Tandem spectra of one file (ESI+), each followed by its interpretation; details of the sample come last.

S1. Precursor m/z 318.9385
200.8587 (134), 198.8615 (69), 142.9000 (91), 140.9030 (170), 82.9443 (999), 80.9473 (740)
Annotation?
Reads as inorganic or metal-containing ion. Confidence 0.80. It comes off at 0.6 min.

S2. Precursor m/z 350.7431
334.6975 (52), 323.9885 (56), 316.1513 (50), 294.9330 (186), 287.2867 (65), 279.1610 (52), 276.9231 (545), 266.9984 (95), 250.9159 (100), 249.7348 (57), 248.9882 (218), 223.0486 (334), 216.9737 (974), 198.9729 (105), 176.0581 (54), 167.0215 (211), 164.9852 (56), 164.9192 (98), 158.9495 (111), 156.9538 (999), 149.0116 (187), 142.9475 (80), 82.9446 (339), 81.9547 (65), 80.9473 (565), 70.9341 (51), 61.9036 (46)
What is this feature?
Reads as inorganic or metal-containing ion. Confidence 0.65. It comes off at 0.6 min.

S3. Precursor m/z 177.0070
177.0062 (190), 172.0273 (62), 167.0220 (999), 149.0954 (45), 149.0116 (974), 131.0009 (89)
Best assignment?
Reads as metal adduct ion. Confidence 0.89. It comes off at 0.8 min.

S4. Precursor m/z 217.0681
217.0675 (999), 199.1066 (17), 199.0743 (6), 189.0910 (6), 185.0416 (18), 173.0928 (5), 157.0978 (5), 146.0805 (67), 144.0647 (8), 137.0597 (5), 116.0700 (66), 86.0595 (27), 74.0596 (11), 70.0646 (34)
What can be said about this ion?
Neutral losses: CH4O to 185.0416. Small ions: 144.0647 C6H10NO3+, 86.0595 C4H8NO+, 74.0596 C3H8NO+, 70.0646 C4H8N+. Commonly read as 70.0646 (proline immonium), though other structures fit. Formula: undetermined. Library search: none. It comes off at 0.8 min.

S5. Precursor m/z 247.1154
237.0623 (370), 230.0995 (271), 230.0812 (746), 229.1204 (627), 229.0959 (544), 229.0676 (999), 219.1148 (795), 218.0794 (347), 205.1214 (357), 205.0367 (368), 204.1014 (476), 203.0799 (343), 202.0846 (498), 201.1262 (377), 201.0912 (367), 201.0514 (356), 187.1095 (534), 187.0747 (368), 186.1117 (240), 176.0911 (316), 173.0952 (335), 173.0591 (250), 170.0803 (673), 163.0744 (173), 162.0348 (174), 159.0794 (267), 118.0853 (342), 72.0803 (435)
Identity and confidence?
Small ions: 170.0803 C8H12NO3+, 159.0794 C11H11O+, 118.0853 C5H12NO2+, 72.0803 C4H10N+. Formula: undetermined. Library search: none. It comes off at 1.2 min.

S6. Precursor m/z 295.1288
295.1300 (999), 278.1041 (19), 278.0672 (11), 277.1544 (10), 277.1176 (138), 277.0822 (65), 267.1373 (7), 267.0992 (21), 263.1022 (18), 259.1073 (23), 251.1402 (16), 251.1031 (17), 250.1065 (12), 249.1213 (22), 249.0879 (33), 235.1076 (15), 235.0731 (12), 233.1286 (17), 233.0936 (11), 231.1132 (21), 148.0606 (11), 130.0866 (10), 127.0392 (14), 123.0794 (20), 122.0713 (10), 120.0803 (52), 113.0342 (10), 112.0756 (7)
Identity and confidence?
Neutral losses: H2O to 277.1176, CH4O to 263.1022, 2 H2O to 259.1073, CH2O2 + H2O to 231.1132. Small ions: 122.0713 C6H8N3+, 120.0803 C8H10N+, 113.0342 C4H5N2O2+. Commonly read as 120.0803 (phenylalanine immonium), though other structures fit. Formula: undetermined. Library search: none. It comes off at 1.3 min.

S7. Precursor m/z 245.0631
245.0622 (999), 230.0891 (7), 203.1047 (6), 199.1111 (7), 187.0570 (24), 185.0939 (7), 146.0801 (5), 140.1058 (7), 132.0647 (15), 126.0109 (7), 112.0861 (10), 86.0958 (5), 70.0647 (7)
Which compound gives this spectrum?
Small ions: 70.0647 C4H8N+. Commonly read as 70.0647 (proline immonium), though other structures fit. Formula: undetermined. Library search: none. It comes off at 1.5 min.

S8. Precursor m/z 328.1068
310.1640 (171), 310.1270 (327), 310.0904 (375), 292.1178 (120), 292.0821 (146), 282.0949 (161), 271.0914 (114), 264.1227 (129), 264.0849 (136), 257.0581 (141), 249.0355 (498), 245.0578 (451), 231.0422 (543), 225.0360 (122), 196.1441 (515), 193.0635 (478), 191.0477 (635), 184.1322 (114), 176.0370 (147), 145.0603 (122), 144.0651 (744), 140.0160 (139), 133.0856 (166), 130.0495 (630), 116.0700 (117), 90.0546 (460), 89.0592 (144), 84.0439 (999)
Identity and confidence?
Small ions: 145.0603 C5H9N2O3+, 144.0651 C6H10NO3+, 133.0856 C6H13O3+, 130.0495 C5H8NO3+, 116.0700 C5H10NO2+, 90.0546 C3H8NO2+, 89.0592 C4H9O2+, 84.0439 C4H6NO+. Commonly read as 133.0856 (polyethylene glycol unit), 84.0439 (glutamate or glutamine fragment), though other structures fit. Formula: undetermined. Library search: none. It comes off at 2.0 min.

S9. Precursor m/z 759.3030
301.1371 (60), 259.1287 (57) "C11H19N2O5+", 246.0961 (370) "C10H16NO6+", 242.1023 (156) "C11H16NO5+", 212.0907 (470) "C10H14NO4+", 187.0596 (77) "C8H11O5+", 186.0751 (353) "C8H12NO4+", 168.0650 (514) "C8H10NO3+", 159.0641 (46) "C7H11O4+", 144.0646 (114) "C6H10NO3+", 138.0542 (999) "C7H8NO2+", 134.0807 (208) "C5H12NO3+", 127.0382 (123) "C6H7O3+", 126.0542 (147) "C6H8NO2+", 116.0701 (270) "C5H10NO2+", 109.0277 (200) "C6H5O2+"
What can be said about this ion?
Ion C30H51N2O20+, likely [M+H]+ of C30H50N2O20; structure open. Confidence 0.77. It comes off at 2.1 min.

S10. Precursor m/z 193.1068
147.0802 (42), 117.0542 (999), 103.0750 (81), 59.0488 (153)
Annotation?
Formula candidates: C8H17O5+ (score 0.61, explains 45%). The first would be C8H16O5 as [M+H]+. If C8H17O5+: fragments: 117.0542 C5H9O3+, 103.0750 C5H11O2+, 59.0488 C3H7O+. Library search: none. It comes off at 3.1 min.

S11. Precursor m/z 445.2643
427.1465 (405), 413.0934 (153), 399.1559 (246), 365.1467 (99), 358.4382 (100), 341.1504 (111), 225.8466 (102), 218.1397 (116), 211.9662 (107), 196.0210 (172), 172.8956 (99), 145.0864 (245), 133.0856 (999) "C6H13O3+", 101.0593 (111) "C5H9O2+", 91.0701 (96), 89.0594 (769) "C4H9O2+"
Annotation?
Ion C19H41O11+, likely [M+H]+ of C19H40O11; structure open. Likely class: Glycerolipids. This scan alone may not settle the call. Confidence 0.91. It comes off at 3.2 min.

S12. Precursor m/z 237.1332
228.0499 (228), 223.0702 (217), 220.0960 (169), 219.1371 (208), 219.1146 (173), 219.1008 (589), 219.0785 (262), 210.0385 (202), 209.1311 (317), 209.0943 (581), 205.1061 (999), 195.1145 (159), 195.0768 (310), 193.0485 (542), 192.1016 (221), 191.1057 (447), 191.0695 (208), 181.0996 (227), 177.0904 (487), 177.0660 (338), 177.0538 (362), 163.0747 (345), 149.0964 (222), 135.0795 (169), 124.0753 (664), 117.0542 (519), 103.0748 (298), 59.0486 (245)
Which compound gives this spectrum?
Composition C10H21O6+; not identified further. This scan alone may not settle the call. It comes off at 3.5 min.

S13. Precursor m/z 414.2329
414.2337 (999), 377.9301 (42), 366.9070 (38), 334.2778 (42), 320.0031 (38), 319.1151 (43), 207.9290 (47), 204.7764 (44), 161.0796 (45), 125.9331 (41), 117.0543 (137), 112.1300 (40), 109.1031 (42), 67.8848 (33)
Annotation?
Composition C17H36NO10+; not identified further. This scan alone may not settle the call. It comes off at 3.7 min.

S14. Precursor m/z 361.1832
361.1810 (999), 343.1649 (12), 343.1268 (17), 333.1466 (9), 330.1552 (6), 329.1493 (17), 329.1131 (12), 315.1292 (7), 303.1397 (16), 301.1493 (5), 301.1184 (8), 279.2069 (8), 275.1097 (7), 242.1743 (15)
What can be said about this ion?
Ion formula probably C15H30NaO8+. Another ion of the same compound would help confirm this. It comes off at 3.8 min.

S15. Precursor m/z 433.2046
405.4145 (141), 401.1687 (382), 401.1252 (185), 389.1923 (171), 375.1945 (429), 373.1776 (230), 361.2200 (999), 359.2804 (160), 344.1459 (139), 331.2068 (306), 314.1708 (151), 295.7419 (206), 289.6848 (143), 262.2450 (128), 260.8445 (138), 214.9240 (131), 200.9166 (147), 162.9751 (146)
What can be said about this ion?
Ion formula probably C18H34NaO10+. Another ion of the same compound would help confirm this. It comes off at 5.4 min.

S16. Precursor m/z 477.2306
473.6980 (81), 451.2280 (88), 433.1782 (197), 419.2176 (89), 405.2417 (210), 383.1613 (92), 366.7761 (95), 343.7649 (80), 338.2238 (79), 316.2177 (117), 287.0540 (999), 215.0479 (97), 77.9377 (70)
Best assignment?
Composition C20H38NaO11+; not identified further. Another ion of the same compound would help confirm this. It comes off at 5.5 min.

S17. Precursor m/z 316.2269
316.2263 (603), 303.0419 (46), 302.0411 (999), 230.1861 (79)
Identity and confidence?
Ion formula probably C20H30NO2+. It comes off at 5.6 min.

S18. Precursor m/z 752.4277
184.0731 (42), 177.1122 (49) "C8H17O4+", 161.0804 (73) "C7H13O4+", 133.0854 (320) "C6H13O3+", 131.0700 (43) "C6H11O3+", 117.0541 (999) "C5H9O3+", 101.0591 (87) "C5H9O2+", 89.0592 (349) "C4H9O2+", 87.0437 (60) "C4H7O2+", 59.0488 (69) "C3H7O+"
Identity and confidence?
Tentatively COC(=O)COCCOCCOCCOCCOCCOCCOCCOCCOCCOCCOCCOCCOCCOCC(=O)OC (C32H62O18, [M+NH4]+). Likely class: Carboxylic acids and derivatives. Confidence 0.59. It comes off at 5.7 min.
Chance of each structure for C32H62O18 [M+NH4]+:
- COC(=O)COCCOCCOCCOCCOCCOCCOCCOCCOCCOCCOCCOCCOCCOCC(=O)OC: 0.59
- O=C(O)CCOCCOCCOCCOCCOCCOCCOCCOCCOCCOCCOCCOCCOCCOCCC(=O)O: 0.11
- not listed: 0.30

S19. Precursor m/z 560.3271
560.3206 (78) "precursor", 542.2380 (81), 528.1936 (84), 278.9657 (44), 219.0865 (99), 161.0809 (105) "C7H13O4+", 147.0644 (54) "C6H11O4+", 145.0857 (122) "C7H13O3+", 135.0804 (52) "C9H11O+", 133.0856 (123) "C6H13O3+", 131.0704 (93) "C6H11O3+", 129.0540 (145) "C6H9O3+", 121.0648 (46) "C8H9O+", 117.0909 (67) "C6H13O2+", 117.0541 (999) "C5H9O3+", 113.0595 (91) "C6H9O2+", 103.0753 (56) "C5H11O2+", 103.0385 (164) "C4H7O3+", 101.0591 (692) "C5H9O2+", 89.0596 (99) "C4H9O2+", 87.0435 (118) "C4H7O2+", 71.0492 (49) "C4H7O+", 59.0492 (80) "C3H7O+"
Best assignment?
Ion formula probably C24H50NO13+. The call may need more than this one scan. Confidence 0.54. It comes off at 5.8 min.

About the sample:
Source given for the study: environmental samples
MS platform: LTQ Orbitrap Elite
Preparation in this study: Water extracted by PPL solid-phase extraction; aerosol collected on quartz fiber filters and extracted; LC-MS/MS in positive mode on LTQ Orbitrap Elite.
Material: seawater or river water
Site: Imperial Beach
Latitude and longitude as deposited: 32.58 N, 117.13 W
Setting: surf zone
Method: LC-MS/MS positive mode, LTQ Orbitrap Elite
Extract: PPL solid-phase extraction
Data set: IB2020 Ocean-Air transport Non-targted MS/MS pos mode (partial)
